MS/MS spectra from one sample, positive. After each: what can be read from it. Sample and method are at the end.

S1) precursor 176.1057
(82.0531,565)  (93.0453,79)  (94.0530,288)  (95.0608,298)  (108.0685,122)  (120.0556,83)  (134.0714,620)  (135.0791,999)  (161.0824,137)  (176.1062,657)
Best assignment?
Fragments with one fitting formula: 161.0824 C8H9N4+, 134.0714 C7H8N3+, 120.0556 C6H6N3+. RT = 732 s

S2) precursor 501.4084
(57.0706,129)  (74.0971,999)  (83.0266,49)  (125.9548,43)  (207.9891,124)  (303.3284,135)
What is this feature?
Fragments with one fitting formula: 74.0971 C4H12N+. Tentative formulas, best first: C28H57N2O3S+ (score 0.08, explains 40%). RT = 736 s

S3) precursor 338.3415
(57.0705,798) [C4H9+]  (69.0705,961) [C5H9+]  (71.0861,506) [C5H11+]  (81.0705,459) [C6H9+]  (83.0860,999) [C6H11+]  (95.0859,546) [C7H11+]  (97.1016,910) [C7H13+]  (111.1173,350) [C8H15+]  (114.0918,378) [C6H12NO+]  (338.3413,383) [precursor]
What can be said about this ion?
Ion C22H44NO+, likely [M+H]+ of C22H43NO; structure open. Confidence 0.93. RT = 737 s

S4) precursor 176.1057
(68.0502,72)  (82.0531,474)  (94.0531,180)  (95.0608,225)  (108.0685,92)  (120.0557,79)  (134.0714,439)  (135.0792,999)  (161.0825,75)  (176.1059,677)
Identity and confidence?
Fragments with one fitting formula: 161.0825 C8H9N4+, 134.0714 C7H8N3+, 120.0557 C6H6N3+. RT = 737 s

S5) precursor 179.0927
(56.0138,320) [C2H2NO+]  (68.0503,60) [C4H6N+]  (72.0451,51) [C3H6NO+]  (95.0608,241) [C5H7N2+ (loss of C3H4N2O)]  (97.0401,230) [C4H5N2O+ (loss of C4H6N2)]  (120.0559,55) [C6H6N3+ (loss of C2H5NO)]  (134.0602,82)  (137.0822,999) [C6H9N4+ (loss of C2H2O)]  (161.0823,35)  (179.0921,231) [precursor]
Annotation?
Ion C8H11N4O+, likely [M+H]+ of C8H10N4O; structure open. Class: Azoles. Confidence 0.89. RT = 739 s.
Structure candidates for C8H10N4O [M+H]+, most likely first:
- 5-methyl-3-[(4-methylpyrazol-1-yl)methyl]-1,2,4-oxadiazole, Cc1cnn(Cc2noc(C)n2)c1: 11%
- 5-methyl-3-[(5-methylpyrazol-1-yl)methyl]-1,2,4-oxadiazole, Cc1nc(Cn2nccc2C)no1: 5%
- 5-methyl-3-[(3-methylpyrazol-1-yl)methyl]-1,2,4-oxadiazole, Cc1ccn(Cc2noc(C)n2)n1: 4%
- other: 80%

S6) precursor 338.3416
(55.0549,394) [C4H7+]  (57.0706,884) [C4H9+]  (69.0705,987) [C5H9+]  (71.0862,601) [C5H11+]  (81.0704,480) [C6H9+]  (83.0861,999) [C6H11+]  (95.0859,527) [C7H11+]  (97.1016,717) [C7H13+]  (111.1170,390) [C8H15+]  (338.3404,406) [precursor]
Identity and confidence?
Ion C22H44NO+, likely [M+H]+ of C22H43NO; structure open. Class: Fatty Acyls. Confidence 0.93. RT = 742 s

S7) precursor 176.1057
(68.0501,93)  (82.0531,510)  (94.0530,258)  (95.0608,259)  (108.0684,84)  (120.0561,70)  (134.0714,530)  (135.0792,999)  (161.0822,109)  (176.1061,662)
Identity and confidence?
Fragments with one fitting formula: 161.0822 C8H9N4+, 134.0714 C7H8N3+, 120.0561 C6H6N3+, 68.0501 C4H6N+. RT = 743 s

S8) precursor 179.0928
(56.0138,367) [C2H2NO+]  (68.0501,65) [C4H6N+]  (72.0451,43) [C3H6NO+]  (95.0608,287) [C5H7N2+ (loss of C3H4N2O)]  (97.0401,216) [C4H5N2O+ (loss of C4H6N2)]  (110.0717,37)  (120.0561,58) [C6H6N3+ (loss of C2H5NO)]  (134.0604,57)  (137.0822,999) [C6H9N4+ (loss of C2H2O)]  (179.0923,221) [precursor]
What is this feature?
Ion C8H11N4O+, likely [M+H]+ of C8H10N4O; structure open. Class: Azoles. Confidence 0.89. RT = 747 s.
Structure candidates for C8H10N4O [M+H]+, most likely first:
- 5-methyl-3-[(4-methylpyrazol-1-yl)methyl]-1,2,4-oxadiazole, Cc1cnn(Cc2noc(C)n2)c1: 11%
- 5-methyl-3-[(5-methylpyrazol-1-yl)methyl]-1,2,4-oxadiazole, Cc1nc(Cn2nccc2C)no1: 5%
- 5-methyl-3-[(3-methylpyrazol-1-yl)methyl]-1,2,4-oxadiazole, Cc1ccn(Cc2noc(C)n2)n1: 4%
- other: 80%

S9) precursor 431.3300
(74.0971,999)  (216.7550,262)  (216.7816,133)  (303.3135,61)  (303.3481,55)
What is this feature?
Fragments with one fitting formula: 74.0971 C4H12N+. Tentative formulas, best first: C23H47N2O3S+ (score 0.08, explains 42%). RT = 751 s

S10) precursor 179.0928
(56.0138,340) [C2H2NO+]  (68.0501,66) [C4H6N+]  (72.0451,41) [C3H6NO+]  (95.0608,304) [C5H7N2+ (loss of C3H4N2O)]  (97.0401,216) [C4H5N2O+ (loss of C4H6N2)]  (110.0717,43) [C5H8N3+ (loss of C3H3NO)]  (120.0560,55) [C6H6N3+ (loss of C2H5NO)]  (134.0601,46)  (137.0822,999) [C6H9N4+ (loss of C2H2O)]  (179.0925,229) [precursor]
What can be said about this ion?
Ion C8H11N4O+, likely [M+H]+ of C8H10N4O; structure open. Class: Azoles. Confidence 0.89. RT = 752 s.
Structure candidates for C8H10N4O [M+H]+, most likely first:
- 5-methyl-3-[(4-methylpyrazol-1-yl)methyl]-1,2,4-oxadiazole, Cc1cnn(Cc2noc(C)n2)c1: 11%
- 5-methyl-3-[(5-methylpyrazol-1-yl)methyl]-1,2,4-oxadiazole, Cc1nc(Cn2nccc2C)no1: 5%
- 5-methyl-3-[(3-methylpyrazol-1-yl)methyl]-1,2,4-oxadiazole, Cc1ccn(Cc2noc(C)n2)n1: 4%
- other: 80%

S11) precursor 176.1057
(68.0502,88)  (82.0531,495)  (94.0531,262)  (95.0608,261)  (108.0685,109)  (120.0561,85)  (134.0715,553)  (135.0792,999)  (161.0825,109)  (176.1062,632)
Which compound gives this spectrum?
Fragments with one fitting formula: 161.0825 C8H9N4+, 134.0715 C7H8N3+, 120.0561 C6H6N3+, 68.0502 C4H6N+. RT = 754 s

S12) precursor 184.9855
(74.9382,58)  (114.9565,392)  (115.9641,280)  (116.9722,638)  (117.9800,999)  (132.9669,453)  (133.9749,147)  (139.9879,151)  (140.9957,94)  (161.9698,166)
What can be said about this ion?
Reads as inorganic or metal-containing ion. Confidence 0.80. RT = 755 s

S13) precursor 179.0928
(56.0138,437) [C2H2NO+]  (68.0501,66) [C4H6N+]  (72.0451,60) [C3H6NO+]  (95.0608,284) [C5H7N2+ (loss of C3H4N2O)]  (97.0401,267) [C4H5N2O+ (loss of C4H6N2)]  (110.0717,56) [C5H8N3+ (loss of C3H3NO)]  (120.0560,56) [C6H6N3+ (loss of C2H5NO)]  (134.0603,74)  (137.0823,999) [C6H9N4+ (loss of C2H2O)]  (179.0924,271) [precursor]
Best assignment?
Ion C8H11N4O+, likely [M+H]+ of C8H10N4O; structure open. Class: Azoles. Confidence 0.89. RT = 759 s.
Structure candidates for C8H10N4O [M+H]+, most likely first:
- 5-methyl-3-[(4-methylpyrazol-1-yl)methyl]-1,2,4-oxadiazole, Cc1cnn(Cc2noc(C)n2)c1: 11%
- 5-methyl-3-[(5-methylpyrazol-1-yl)methyl]-1,2,4-oxadiazole, Cc1nc(Cn2nccc2C)no1: 5%
- 5-methyl-3-[(3-methylpyrazol-1-yl)methyl]-1,2,4-oxadiazole, Cc1ccn(Cc2noc(C)n2)n1: 4%
- other: 80%

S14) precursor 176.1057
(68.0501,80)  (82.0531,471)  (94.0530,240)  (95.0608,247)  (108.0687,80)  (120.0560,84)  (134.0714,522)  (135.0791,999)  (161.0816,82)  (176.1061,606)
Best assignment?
Fragments with one fitting formula: 161.0816 C7H13O4+, 134.0714 C7H8N3+, 120.0560 C6H6N3+, 68.0501 C4H6N+. RT = 760 s

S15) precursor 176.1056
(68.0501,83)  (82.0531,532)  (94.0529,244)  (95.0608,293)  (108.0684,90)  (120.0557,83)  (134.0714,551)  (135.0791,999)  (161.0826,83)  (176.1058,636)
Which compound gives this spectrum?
Fragments with one fitting formula: 161.0826 C8H9N4+, 134.0714 C7H8N3+, 120.0557 C6H6N3+, 68.0501 C4H6N+. RT = 766 s

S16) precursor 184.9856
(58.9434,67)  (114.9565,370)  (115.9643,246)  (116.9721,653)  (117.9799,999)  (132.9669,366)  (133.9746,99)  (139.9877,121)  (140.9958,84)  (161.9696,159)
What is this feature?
Reads as inorganic or metal-containing ion. Confidence 0.80. RT = 767 s

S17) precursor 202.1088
(73.0290,166)  (79.0298,52) [C4H3N2+]  (93.0452,60) [C5H5N2+]  (120.0559,152) [C6H6N3+ (loss of C4H6N2)]  (121.0635,39)  (130.0864,93)  (134.0714,45) [C7H8N3+ (loss of C3H4N2)]  (161.0822,999) [C8H9N4+ (loss of C2H3N)]  (179.0930,110)  (202.1083,339) [precursor]
What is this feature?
Composition C10H12N5+; not identified further. This scan alone may not settle the call. Confidence 0.97. RT = 773 s

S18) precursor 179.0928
(56.0138,396) [C2H2NO+]  (68.0501,43) [C4H6N+]  (72.0450,55) [C3H6NO+]  (95.0608,270) [C5H7N2+ (loss of C3H4N2O)]  (97.0401,258) [C4H5N2O+ (loss of C4H6N2)]  (120.0558,48) [C6H6N3+ (loss of C2H5NO)]  (134.0600,73)  (137.0822,999) [C6H9N4+ (loss of C2H2O)]  (161.0824,43) [C8H9N4+ (loss of H2O)]  (179.0924,267) [precursor]
What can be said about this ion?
Ion C8H11N4O+, likely [M+H]+ of C8H10N4O; structure open. Class: Azoles. Confidence 0.89. RT = 773 s.
Structure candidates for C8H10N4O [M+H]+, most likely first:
- 5-methyl-3-[(4-methylpyrazol-1-yl)methyl]-1,2,4-oxadiazole, Cc1cnn(Cc2noc(C)n2)c1: 11%
- 5-methyl-3-[(5-methylpyrazol-1-yl)methyl]-1,2,4-oxadiazole, Cc1nc(Cn2nccc2C)no1: 5%
- 5-methyl-3-[(3-methylpyrazol-1-yl)methyl]-1,2,4-oxadiazole, Cc1ccn(Cc2noc(C)n2)n1: 4%
- other: 80%

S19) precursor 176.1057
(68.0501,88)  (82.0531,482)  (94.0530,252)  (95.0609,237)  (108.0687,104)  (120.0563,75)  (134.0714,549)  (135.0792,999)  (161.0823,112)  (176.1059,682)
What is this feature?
Fragments with one fitting formula: 161.0823 C8H9N4+, 134.0714 C7H8N3+, 120.0563 C6H6N3+, 68.0501 C4H6N+. RT = 778 s

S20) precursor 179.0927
(56.0138,365) [C2H2NO+]  (68.0502,61) [C4H6N+]  (72.0451,46) [C3H6NO+]  (95.0609,288) [C5H7N2+ (loss of C3H4N2O)]  (97.0401,246) [C4H5N2O+ (loss of C4H6N2)]  (120.0558,58) [C6H6N3+ (loss of C2H5NO)]  (122.0721,40)  (134.0603,56)  (137.0823,999) [C6H9N4+ (loss of C2H2O)]  (179.0924,245) [precursor]
What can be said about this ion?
Ion C8H11N4O+, likely [M+H]+ of C8H10N4O; structure open. Class: Azoles. Confidence 0.89. RT = 782 s.
Structure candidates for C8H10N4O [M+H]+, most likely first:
- 5-methyl-3-[(4-methylpyrazol-1-yl)methyl]-1,2,4-oxadiazole, Cc1cnn(Cc2noc(C)n2)c1: 11%
- 5-methyl-3-[(5-methylpyrazol-1-yl)methyl]-1,2,4-oxadiazole, Cc1nc(Cn2nccc2C)no1: 5%
- 5-methyl-3-[(3-methylpyrazol-1-yl)methyl]-1,2,4-oxadiazole, Cc1ccn(Cc2noc(C)n2)n1: 4%
- other: 80%

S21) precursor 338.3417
(55.0549,460) [C4H7+]  (57.0706,711) [C4H9+]  (69.0705,913) [C5H9+]  (71.0860,519) [C5H11+]  (81.0705,507) [C6H9+]  (83.0861,999) [C6H11+]  (95.0861,532) [C7H11+]  (97.1016,848) [C7H13+]  (111.1173,325) [C8H15+]  (121.1017,336) [C9H13+]
Identity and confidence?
Likely the lipid FA 22:1 amide (C22H43NO, [M+H]+). Confidence 0.85. RT = 783 s

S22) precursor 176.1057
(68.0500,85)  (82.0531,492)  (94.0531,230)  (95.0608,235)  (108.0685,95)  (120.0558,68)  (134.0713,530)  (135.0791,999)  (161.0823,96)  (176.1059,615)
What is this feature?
Fragments with one fitting formula: 161.0823 C8H9N4+, 134.0713 C7H8N3+, 120.0558 C6H6N3+, 68.0500 C4H6N+. RT = 784 s

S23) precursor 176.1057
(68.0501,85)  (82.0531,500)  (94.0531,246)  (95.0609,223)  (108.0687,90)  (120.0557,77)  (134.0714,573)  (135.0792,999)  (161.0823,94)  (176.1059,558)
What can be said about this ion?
Fragments with one fitting formula: 161.0823 C8H9N4+, 134.0714 C7H8N3+, 120.0557 C6H6N3+, 68.0501 C4H6N+. RT = 790 s

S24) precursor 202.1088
(68.0502,29)  (73.0291,217)  (79.0297,40) [C4H3N2+]  (93.0452,72) [C5H5N2+]  (120.0559,145) [C6H6N3+ (loss of C4H6N2)]  (130.0867,99)  (134.0720,31)  (161.0822,999) [C8H9N4+ (loss of C2H3N)]  (179.0929,113)  (202.1082,286) [precursor]
Which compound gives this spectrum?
Composition C10H12N5+; not identified further. This scan alone may not settle the call. Confidence 0.97. RT = 790 s

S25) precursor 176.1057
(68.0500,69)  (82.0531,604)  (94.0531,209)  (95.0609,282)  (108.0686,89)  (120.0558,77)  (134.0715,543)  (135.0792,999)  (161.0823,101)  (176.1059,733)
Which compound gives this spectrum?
Fragments with one fitting formula: 161.0823 C8H9N4+, 134.0715 C7H8N3+, 120.0558 C6H6N3+, 68.0500 C4H6N+. RT = 795 s

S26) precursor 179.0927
(56.0138,447) [C2H2NO+]  (68.0500,66) [C4H6N+]  (72.0448,50) [C3H6NO+]  (95.0609,289) [C5H7N2+ (loss of C3H4N2O)]  (97.0401,266) [C4H5N2O+ (loss of C4H6N2)]  (110.0713,46) [C5H8N3+ (loss of C3H3NO)]  (120.0559,55) [C6H6N3+ (loss of C2H5NO)]  (134.0601,78)  (137.0822,999) [C6H9N4+ (loss of C2H2O)]  (179.0924,224) [precursor]
Best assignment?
Ion C8H11N4O+, likely [M+H]+ of C8H10N4O; structure open. Class: Azoles. Confidence 0.89. RT = 796 s.
Structure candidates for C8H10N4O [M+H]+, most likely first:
- 5-methyl-3-[(4-methylpyrazol-1-yl)methyl]-1,2,4-oxadiazole, Cc1cnn(Cc2noc(C)n2)c1: 11%
- 5-methyl-3-[(5-methylpyrazol-1-yl)methyl]-1,2,4-oxadiazole, Cc1nc(Cn2nccc2C)no1: 5%
- 5-methyl-3-[(3-methylpyrazol-1-yl)methyl]-1,2,4-oxadiazole, Cc1ccn(Cc2noc(C)n2)n1: 4%
- other: 80%

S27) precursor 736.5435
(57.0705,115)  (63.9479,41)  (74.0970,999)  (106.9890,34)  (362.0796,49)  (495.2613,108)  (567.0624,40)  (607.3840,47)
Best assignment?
Fragments with one fitting formula: 74.0970 C4H12N+, 57.0705 C4H9+. RT = 801 s

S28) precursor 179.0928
(56.0138,358) [C2H2NO+]  (68.0502,53) [C4H6N+]  (72.0450,39)  (95.0608,294) [C5H7N2+ (loss of C3H4N2O)]  (97.0400,238) [C4H5N2O+ (loss of C4H6N2)]  (110.0717,43) [C5H8N3+ (loss of C3H3NO)]  (120.0560,40)  (134.0601,43)  (137.0822,999) [C6H9N4+ (loss of C2H2O)]  (179.0922,225) [precursor]
Annotation?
Ion C8H11N4O+, likely [M+H]+ of C8H10N4O; structure open. Class: Azoles. Confidence 0.89. RT = 803 s.
Structure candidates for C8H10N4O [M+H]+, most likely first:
- 5-methyl-3-[(4-methylpyrazol-1-yl)methyl]-1,2,4-oxadiazole, Cc1cnn(Cc2noc(C)n2)c1: 11%
- 5-methyl-3-[(5-methylpyrazol-1-yl)methyl]-1,2,4-oxadiazole, Cc1nc(Cn2nccc2C)no1: 5%
- 5-methyl-3-[(3-methylpyrazol-1-yl)methyl]-1,2,4-oxadiazole, Cc1ccn(Cc2noc(C)n2)n1: 4%
- other: 80%

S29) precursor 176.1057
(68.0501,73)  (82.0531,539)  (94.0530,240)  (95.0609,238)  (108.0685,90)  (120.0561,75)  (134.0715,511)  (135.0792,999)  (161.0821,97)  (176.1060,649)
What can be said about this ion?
Fragments with one fitting formula: 134.0715 C7H8N3+, 120.0561 C6H6N3+, 68.0501 C4H6N+. RT = 807 s

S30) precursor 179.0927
(56.0138,452) [C2H2NO+]  (68.0501,57) [C4H6N+]  (72.0451,64) [C3H6NO+]  (95.0608,278) [C5H7N2+ (loss of C3H4N2O)]  (97.0401,289) [C4H5N2O+ (loss of C4H6N2)]  (110.0718,47) [C5H8N3+ (loss of C3H3NO)]  (120.0557,47) [C6H6N3+ (loss of C2H5NO)]  (134.0603,51)  (137.0822,999) [C6H9N4+ (loss of C2H2O)]  (179.0923,254) [precursor]
Best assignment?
Ion C8H11N4O+, likely [M+H]+ of C8H10N4O; structure open. Class: Azoles. Confidence 0.89. RT = 809 s.
Structure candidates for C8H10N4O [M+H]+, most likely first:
- 5-methyl-3-[(4-methylpyrazol-1-yl)methyl]-1,2,4-oxadiazole, Cc1cnn(Cc2noc(C)n2)c1: 11%
- 5-methyl-3-[(5-methylpyrazol-1-yl)methyl]-1,2,4-oxadiazole, Cc1nc(Cn2nccc2C)no1: 5%
- 5-methyl-3-[(3-methylpyrazol-1-yl)methyl]-1,2,4-oxadiazole, Cc1ccn(Cc2noc(C)n2)n1: 4%
- other: 80%

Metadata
Mass spectrometer: Q Exactive HF
Preparation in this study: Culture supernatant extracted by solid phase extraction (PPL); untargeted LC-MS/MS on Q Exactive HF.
Study design: Exo-metabolomics of culture supernatant from iron oxidizing bacteria, compared with medium blanks. Supernatants were solid phase extracted and analysed by untargeted LC-MS/MS.
Extract: solid phase extraction (PPL)
Material: culture supernatant
Dataset: Iron Oxidizing Bacteria Exo-Metabolomics
Keywords: Non-targeted Metabolomics, Iron Oxidizing Bacteria, Exo-Metabolome
